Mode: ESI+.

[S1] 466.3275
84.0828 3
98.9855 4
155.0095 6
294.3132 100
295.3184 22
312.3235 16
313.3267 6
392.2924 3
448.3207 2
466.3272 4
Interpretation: Ion formula C23H49NO6P+; adduct and structure open. A better scan would help confirm this. Eluted at 7.3 min.

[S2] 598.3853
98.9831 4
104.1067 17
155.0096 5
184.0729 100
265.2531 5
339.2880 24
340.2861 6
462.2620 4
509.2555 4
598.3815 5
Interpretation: Likely the lipid LPC 24:5 (C32H56NO7P, [M+H]+). A better scan would help confirm this. Eluted at 7.0 min.

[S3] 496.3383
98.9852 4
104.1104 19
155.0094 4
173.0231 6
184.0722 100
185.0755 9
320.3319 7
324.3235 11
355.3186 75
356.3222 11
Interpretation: Ion formula C24H51NO7P+; adduct and structure open. A better scan would help confirm this. Eluted at 7.5 min.

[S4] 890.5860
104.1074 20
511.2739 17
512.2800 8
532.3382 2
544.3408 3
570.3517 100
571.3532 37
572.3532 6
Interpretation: Tentative composition C50H85NO10P+. Eluted at 7.0 min.

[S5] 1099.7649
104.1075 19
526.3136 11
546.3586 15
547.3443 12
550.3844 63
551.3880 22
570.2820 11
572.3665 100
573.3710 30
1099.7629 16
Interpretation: Ion formula C56H113N2O14P2+; adduct and structure open. Another ion of the same compound would help confirm this. Much of the strong signal is not assigned to this ion. Eluted at 7.4 min.

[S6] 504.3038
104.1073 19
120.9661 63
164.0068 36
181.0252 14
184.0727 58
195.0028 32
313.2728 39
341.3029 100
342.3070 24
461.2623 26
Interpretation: Likely the lipid LPE 18:0 (C23H48NO7P, [M+Na]+). Eluted at 7.1 min.

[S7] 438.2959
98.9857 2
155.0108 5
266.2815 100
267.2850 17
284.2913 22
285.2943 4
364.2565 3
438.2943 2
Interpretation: Ion formula C21H45NO6P+; adduct and structure open. A better scan would help confirm this. Eluted at 6.7 min.

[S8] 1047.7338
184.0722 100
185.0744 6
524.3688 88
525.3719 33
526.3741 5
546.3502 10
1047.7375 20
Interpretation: Tentative composition C52H109N2O14P2+. Much of the strong signal is not assigned to this ion. Eluted at 7.1 min.

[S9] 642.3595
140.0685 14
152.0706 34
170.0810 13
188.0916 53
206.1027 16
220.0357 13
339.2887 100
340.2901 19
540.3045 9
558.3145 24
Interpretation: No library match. No confident formula. By mass alone: 152.0706 C8H10NO2+. Eluted at 6.5 min.

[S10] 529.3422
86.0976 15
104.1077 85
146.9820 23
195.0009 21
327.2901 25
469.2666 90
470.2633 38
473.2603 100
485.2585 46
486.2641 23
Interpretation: Tentative composition C26H52NNaO6P+. The selected precursor is its M+1 isotope peak. Eluted at 7.0 min.

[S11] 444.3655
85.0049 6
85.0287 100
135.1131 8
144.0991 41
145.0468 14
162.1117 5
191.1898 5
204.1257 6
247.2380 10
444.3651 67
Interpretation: Ion formula C25H50NO5+; adduct and structure open. A better scan would help confirm this. Eluted at 7.1 min.

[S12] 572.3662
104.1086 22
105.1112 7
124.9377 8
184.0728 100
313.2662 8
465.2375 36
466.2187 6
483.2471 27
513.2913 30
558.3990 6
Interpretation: Tentative composition C28H56NNaO7P+. A better scan would help confirm this. Eluted at 7.5 min.

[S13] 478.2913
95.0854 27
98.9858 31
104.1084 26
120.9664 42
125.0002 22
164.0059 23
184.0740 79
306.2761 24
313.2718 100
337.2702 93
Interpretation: Ion formula C23H45NO7P+; adduct and structure open. Eluted at 6.4 min.

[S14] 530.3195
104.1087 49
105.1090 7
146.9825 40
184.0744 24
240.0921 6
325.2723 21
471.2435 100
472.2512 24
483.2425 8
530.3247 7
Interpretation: Ion formula C25H50NNaO7P+; adduct and structure open. A better scan would help confirm this. Eluted at 6.5 min.

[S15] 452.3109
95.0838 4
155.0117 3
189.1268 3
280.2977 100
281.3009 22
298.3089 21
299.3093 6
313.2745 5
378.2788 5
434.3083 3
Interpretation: Ion formula C22H47NO6P+; adduct and structure open. A better scan would help confirm this. Eluted at 7.0 min.

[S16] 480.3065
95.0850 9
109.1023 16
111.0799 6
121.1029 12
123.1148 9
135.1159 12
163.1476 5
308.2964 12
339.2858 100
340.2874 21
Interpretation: Ion formula C23H47NO7P+; adduct and structure open. A better scan would help confirm this. Eluted at 6.6 min.

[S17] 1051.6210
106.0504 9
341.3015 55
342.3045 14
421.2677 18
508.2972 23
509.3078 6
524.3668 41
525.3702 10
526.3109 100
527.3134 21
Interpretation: Tentative composition C48H97N2O18P2+. A better scan would help confirm this. Much of the strong signal is not assigned to this ion. Eluted at 7.4 min.

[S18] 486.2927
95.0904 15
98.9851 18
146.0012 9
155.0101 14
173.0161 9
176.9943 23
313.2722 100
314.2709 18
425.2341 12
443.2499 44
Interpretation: Tentatively the lipid LPE O-18:2 (C23H46NO6P, [M+Na]+). A better scan would help confirm this. Eluted at 7.0 min.

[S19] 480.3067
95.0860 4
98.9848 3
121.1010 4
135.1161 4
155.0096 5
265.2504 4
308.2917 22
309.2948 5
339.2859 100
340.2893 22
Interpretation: Ion formula C23H47NO7P+; adduct and structure open. A better scan would help confirm this. Eluted at 6.7 min.

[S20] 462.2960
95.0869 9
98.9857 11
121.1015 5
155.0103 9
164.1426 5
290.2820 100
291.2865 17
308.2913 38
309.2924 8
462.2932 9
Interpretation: Tentative composition C23H45NO6P+. A better scan would help confirm this. Eluted at 6.5 min.

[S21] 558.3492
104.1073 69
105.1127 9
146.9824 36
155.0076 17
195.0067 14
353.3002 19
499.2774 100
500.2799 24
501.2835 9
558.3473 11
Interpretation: Likely the lipid LPC 19:1 (C27H54NO7P, [M+Na]+). Eluted at 7.0 min.

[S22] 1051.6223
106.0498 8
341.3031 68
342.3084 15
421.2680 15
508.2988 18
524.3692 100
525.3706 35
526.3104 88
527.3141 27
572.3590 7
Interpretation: Tentative composition C48H97N2O18P2+. Much of the strong signal is not assigned to this ion. Eluted at 7.4 min.

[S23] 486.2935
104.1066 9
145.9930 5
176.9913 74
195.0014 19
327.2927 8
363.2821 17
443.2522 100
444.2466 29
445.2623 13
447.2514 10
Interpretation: Likely the lipid LPE O-18:2 (C23H46NO6P, [M+Na]+). Eluted at 6.8 min.

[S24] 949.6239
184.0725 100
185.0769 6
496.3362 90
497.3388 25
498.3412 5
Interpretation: Tentative composition C52H90N2O11P+. Another ion of the same compound would help confirm this. Eluted at 6.5 min.

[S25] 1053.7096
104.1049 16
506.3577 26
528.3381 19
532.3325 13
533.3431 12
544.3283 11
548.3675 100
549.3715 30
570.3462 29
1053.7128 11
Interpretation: Tentative composition C53H97N8O13+. A better scan would help confirm this. Much of the strong signal is not assigned to this ion. Eluted at 7.0 min.

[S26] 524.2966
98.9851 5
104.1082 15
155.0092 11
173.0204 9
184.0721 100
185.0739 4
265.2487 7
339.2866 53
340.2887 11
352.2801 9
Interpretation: Ion formula C24H47NO9P+; adduct and structure open. A better scan would help confirm this. Eluted at 7.0 min.

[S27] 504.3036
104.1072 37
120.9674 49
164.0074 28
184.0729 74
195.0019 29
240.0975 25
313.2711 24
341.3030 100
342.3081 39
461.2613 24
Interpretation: Likely the lipid LPE 18:0 (C23H48NO7P, [M+Na]+). Eluted at 7.0 min.

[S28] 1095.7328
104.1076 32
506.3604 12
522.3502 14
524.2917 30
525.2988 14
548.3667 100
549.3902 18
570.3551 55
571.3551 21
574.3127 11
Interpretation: Ion formula C56H109N2O14P2+; adduct and structure open. Another ion of the same compound would help confirm this. Much of the strong signal is not assigned to this ion. Eluted at 7.0 min.

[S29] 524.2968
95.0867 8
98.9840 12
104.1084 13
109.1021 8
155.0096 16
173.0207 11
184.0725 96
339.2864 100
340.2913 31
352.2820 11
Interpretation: Ion formula C24H47NO9P+; adduct and structure open. A better scan would help confirm this. Eluted at 7.0 min.

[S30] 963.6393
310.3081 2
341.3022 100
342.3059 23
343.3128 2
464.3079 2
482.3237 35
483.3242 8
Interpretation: Tentative composition C46H97N2O14P2+. Eluted at 7.1 min.

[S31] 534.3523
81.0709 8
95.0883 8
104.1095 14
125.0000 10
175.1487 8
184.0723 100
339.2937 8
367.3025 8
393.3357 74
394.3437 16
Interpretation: Tentative composition C27H53NO7P+. Likely class: Glycerophospholipids. Eluted at 7.4 min.

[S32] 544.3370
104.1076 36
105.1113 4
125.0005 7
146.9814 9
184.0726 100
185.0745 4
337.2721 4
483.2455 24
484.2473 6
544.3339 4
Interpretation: Likely the lipid LPC 20:4 (C28H50NO7P, [M+H]+). Eluted at 6.4 min.

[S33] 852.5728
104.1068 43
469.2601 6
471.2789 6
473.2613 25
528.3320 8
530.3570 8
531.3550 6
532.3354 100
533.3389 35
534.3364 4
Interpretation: Tentative composition C47H83NO10P+. Eluted at 6.9 min.

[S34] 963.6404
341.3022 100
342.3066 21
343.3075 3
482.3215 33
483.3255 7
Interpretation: Tentative composition C46H97N2O14P2+. Eluted at 7.1 min.

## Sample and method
Organism or sample type: Mus musculus
Mass spectrometer: maXis 4G
Study design: Mice were gavaged with vehicle or bile acids (glycocholic, taurocholic, a mix of novel phenylalanocholic, leucocholic and tyrosocholic acids, and PLT). Feces, blood and gut and liver tissues were sampled to follow bile acid metabolism and distribution.
Sample: material: colon; extract: methanol-water (7:3); treatment: vehicle
Dataset: Bile acids gavage experiment
